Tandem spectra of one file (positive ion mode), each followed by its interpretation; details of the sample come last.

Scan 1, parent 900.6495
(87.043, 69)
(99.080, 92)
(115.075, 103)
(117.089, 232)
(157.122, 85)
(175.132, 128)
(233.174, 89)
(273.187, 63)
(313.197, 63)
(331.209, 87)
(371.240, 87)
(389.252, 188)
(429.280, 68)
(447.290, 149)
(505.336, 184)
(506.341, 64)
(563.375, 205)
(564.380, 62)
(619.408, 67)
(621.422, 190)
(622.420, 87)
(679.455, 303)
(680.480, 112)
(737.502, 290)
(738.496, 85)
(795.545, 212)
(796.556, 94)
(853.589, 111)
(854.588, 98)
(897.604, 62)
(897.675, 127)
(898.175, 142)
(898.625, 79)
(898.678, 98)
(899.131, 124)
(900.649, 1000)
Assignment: By mass alone: 157.122 C9H17O2+, 87.043 C4H7O2+. RT 559 s.

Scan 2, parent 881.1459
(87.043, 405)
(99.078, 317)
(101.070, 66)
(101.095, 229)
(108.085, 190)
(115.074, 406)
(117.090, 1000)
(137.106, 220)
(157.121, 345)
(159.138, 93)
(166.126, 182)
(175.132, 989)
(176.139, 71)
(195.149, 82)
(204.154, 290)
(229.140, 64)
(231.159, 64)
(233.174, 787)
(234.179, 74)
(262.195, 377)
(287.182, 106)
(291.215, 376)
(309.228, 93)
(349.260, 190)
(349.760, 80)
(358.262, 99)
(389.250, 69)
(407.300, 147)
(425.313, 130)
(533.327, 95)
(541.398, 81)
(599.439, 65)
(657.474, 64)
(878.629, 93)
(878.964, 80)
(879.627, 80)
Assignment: By mass alone: 159.138 C9H19O2+, 101.070 C4H9N2O+, 87.043 C4H7O2+. RT 561 s.

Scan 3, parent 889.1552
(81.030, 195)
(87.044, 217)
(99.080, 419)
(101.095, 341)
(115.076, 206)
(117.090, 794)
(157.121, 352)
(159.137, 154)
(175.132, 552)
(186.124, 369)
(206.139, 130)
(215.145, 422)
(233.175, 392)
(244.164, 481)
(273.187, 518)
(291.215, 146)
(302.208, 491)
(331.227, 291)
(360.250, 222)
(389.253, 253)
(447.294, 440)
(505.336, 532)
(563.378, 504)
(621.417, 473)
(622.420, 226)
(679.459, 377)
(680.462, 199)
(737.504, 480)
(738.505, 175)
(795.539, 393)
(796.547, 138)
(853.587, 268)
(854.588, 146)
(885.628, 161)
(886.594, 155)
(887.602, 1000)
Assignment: By mass alone: 115.076 C6H11O2+, 87.044 C4H7O2+. RT 563 s.

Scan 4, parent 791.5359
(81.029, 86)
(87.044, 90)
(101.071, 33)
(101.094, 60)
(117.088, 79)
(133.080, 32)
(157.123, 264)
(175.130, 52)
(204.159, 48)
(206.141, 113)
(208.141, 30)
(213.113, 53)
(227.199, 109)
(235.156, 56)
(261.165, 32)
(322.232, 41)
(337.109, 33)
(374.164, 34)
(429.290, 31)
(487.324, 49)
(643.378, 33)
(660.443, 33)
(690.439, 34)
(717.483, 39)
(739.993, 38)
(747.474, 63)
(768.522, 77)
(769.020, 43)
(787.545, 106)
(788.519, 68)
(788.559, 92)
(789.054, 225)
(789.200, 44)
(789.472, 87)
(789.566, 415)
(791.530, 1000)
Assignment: By mass alone: 101.071 C4H9N2O+, 87.044 C4H7O2+. RT 566 s.

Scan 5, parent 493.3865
(93.073, 10)
(117.961, 7)
(135.022, 8)
(135.118, 15)
(149.132, 11) <C11H17+>
(151.115, 10)
(151.148, 10) <C11H19+>
(152.994, 9)
(157.084, 18) <C6H14NaO3+>
(163.111, 10) <C11H15O+>
(165.125, 11) <C9H18NaO+>
(184.086, 12)
(193.122, 8) <C12H17O2+>
(223.128, 14)
(225.127, 10)
(226.093, 9)
(235.096, 7)
(246.804, 7)
(254.055, 10)
(259.790, 9)
(269.138, 41)
(271.139, 8)
(276.233, 9)
(321.232, 8)
(337.112, 8)
(368.803, 7)
(370.206, 7)
(375.744, 8)
(381.262, 187) <C20H38NaO5+>
(382.263, 61)
(382.319, 10)
(383.238, 7)
(490.366, 7)
(490.415, 8)
(491.336, 7)
(493.386, 1000) <C28H54NaO5+ (precursor)>
Assignment: Likely formula C28H54O5 ([M+Na]+, ion C28H54NaO5+). A better scan would help confirm this. RT 569 s.
Ranked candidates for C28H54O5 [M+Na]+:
  2-ethylhexyl 6-[6-(2-ethylhexoxy)-6-oxohexoxy]hexanoate, CCCCC(CC)COC(=O)CCCCCOCCCCCC(=O)OCC(CC)CCCC, p=0.17
  not listed, p=0.83

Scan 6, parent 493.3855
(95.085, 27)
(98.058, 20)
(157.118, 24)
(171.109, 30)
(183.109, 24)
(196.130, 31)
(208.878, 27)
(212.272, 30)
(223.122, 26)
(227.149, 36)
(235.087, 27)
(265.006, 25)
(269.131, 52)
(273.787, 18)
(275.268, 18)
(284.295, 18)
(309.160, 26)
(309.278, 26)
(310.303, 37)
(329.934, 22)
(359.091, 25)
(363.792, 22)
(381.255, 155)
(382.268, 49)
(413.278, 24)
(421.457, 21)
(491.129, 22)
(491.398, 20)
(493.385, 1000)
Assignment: Ion formula probably C28H54NaO5+. A better scan would help confirm this. RT 571 s.

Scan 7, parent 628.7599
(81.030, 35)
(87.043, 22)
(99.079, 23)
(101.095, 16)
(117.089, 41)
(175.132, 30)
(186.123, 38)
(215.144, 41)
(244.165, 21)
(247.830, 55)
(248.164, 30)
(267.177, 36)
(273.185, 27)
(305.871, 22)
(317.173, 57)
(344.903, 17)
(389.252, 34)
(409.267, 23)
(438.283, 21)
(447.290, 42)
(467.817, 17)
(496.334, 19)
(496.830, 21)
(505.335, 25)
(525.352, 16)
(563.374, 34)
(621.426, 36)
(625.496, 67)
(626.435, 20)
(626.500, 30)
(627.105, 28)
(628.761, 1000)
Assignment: Reads as inorganic or metal-containing ion. A better scan would help confirm this. RT 573 s.

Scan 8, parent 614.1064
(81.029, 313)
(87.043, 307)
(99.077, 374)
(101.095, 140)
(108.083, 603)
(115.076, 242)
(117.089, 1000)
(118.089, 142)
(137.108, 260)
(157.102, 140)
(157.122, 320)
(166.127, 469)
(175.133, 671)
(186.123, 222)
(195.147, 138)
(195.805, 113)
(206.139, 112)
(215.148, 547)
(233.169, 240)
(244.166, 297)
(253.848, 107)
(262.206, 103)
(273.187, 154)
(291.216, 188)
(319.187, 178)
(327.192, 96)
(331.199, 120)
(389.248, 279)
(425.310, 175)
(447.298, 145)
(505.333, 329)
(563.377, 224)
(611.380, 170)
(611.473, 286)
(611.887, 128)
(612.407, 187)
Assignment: By mass alone: 137.108 C8H13N2+, 87.043 C4H7O2+. RT 573 s.

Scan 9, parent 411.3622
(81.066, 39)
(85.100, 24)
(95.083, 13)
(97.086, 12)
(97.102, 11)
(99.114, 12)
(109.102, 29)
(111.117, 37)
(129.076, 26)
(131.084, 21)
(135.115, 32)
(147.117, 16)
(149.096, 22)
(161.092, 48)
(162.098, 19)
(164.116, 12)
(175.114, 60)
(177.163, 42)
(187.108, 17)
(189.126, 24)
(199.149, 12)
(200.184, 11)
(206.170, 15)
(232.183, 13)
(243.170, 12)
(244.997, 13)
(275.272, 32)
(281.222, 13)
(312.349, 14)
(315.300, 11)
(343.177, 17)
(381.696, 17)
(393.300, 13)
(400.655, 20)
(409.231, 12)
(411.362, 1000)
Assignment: Ion formula probably C29H47O+. RT 578 s.

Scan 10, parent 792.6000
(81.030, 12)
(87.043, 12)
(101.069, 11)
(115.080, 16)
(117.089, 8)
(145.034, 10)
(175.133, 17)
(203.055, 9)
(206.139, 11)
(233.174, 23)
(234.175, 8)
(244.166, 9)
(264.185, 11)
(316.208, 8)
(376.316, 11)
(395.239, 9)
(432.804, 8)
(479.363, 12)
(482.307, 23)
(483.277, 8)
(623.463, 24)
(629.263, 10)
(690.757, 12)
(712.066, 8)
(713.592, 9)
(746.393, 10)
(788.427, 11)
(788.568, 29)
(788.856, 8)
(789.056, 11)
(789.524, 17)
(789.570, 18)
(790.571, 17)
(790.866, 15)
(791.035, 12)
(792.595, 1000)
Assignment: Ion formula probably C44H83NNaO9+. Another ion of the same compound would help confirm this. RT 579 s.

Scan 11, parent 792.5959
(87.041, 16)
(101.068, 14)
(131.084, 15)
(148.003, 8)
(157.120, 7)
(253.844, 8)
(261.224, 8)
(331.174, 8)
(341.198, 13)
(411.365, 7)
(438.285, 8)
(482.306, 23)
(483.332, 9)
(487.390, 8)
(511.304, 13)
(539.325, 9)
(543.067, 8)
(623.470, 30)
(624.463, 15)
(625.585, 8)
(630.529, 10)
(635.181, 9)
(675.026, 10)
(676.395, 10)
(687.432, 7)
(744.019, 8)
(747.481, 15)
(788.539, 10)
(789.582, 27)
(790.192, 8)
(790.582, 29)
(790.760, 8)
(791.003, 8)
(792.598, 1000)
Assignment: Ion formula C44H83NNaO9+; adduct and structure open. Another ion of the same compound would help confirm this. RT 579 s.

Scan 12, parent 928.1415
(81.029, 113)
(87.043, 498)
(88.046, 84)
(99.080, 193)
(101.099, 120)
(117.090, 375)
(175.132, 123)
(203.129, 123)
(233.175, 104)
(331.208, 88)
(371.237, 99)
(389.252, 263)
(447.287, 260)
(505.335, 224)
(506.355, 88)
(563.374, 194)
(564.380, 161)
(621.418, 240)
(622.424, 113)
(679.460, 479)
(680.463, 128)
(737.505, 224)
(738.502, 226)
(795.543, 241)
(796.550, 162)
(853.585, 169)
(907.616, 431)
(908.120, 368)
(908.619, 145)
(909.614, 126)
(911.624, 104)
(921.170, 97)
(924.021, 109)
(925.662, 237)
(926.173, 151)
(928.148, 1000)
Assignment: By mass alone: 99.080 C6H11O+, 87.043 C4H7O2+. RT 580 s.

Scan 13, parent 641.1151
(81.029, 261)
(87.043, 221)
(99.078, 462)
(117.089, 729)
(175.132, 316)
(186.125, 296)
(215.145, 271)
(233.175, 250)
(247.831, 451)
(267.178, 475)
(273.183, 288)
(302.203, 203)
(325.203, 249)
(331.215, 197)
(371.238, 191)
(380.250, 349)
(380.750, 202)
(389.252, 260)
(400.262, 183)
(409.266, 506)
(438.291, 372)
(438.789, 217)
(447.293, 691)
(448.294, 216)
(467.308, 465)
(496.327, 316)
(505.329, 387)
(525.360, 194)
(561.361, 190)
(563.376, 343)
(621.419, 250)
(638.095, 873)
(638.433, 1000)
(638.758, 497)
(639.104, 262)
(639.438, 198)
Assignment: Ion formula probably C30H25O16+. A better scan would help confirm this. Much of the strong signal is not assigned to this ion. RT 586 s.

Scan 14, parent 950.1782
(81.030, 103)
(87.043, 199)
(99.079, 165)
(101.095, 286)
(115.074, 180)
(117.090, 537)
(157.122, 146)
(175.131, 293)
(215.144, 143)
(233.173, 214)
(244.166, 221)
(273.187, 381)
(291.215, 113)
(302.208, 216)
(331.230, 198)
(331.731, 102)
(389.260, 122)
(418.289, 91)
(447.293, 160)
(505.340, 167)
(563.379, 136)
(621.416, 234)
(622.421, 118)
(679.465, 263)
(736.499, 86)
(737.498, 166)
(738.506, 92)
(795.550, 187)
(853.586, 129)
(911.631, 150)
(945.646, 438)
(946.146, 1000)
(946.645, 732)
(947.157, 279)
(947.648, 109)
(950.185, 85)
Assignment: By mass alone: 157.122 C9H17O2+, 87.043 C4H7O2+. RT 586 s.

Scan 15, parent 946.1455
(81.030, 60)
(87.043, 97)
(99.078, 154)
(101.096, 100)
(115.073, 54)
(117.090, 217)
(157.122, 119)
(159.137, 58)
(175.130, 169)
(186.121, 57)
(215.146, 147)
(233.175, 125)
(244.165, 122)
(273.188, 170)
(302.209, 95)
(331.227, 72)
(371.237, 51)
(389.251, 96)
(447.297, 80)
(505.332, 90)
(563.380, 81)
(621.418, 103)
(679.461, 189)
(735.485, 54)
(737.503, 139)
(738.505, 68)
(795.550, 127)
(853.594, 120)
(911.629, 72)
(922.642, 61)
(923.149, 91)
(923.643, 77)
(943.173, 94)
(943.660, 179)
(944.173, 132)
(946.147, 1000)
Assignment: By mass alone: 157.122 C9H17O2+, 101.096 C6H13O+, 87.043 C4H7O2+. RT 586 s.

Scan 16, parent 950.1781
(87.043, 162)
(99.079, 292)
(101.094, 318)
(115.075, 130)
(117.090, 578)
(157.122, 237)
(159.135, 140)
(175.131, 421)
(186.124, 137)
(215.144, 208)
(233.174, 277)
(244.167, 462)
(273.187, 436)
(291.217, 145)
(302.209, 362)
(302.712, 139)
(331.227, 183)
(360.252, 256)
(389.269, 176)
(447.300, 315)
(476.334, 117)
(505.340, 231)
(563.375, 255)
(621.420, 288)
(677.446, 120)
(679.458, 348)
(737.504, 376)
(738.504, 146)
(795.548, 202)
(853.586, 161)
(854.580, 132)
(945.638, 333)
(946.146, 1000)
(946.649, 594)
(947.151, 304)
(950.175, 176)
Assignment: By mass alone: 157.122 C9H17O2+, 87.043 C4H7O2+. RT 587 s.

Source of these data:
Organism or sample type: Homo sapiens
Mass spectrometer: maXis
Preparation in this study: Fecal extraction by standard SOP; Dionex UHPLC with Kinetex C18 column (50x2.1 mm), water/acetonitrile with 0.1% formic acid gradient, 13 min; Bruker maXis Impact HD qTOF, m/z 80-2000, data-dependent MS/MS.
Material: feces
Data set: Danone fermentation study
Keywords: fecal, fermentation, fermented foods
Repository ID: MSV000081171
